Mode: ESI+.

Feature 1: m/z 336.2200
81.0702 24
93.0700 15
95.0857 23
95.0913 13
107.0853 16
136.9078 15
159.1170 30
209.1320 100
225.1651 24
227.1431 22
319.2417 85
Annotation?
By mass alone: 159.1170 C12H15+, 107.0853 C8H11+, 95.0857 C7H11+, 93.0700 C7H9+, 81.0702 C6H9+. Retention time: 262 s.

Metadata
Species: Rattus norvegicus
MS platform: Q Exactive
Preparation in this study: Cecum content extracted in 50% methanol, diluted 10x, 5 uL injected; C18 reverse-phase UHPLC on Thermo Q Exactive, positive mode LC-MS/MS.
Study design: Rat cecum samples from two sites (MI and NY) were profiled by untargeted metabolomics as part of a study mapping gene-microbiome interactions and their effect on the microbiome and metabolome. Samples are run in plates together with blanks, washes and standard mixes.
This injection: method: C18 reverse phase, positive mode, Q Exactive; material: cecum; extract: 50% MeOH; setting: site NY
Study: CMI - SEED - Cecum Metabolomics
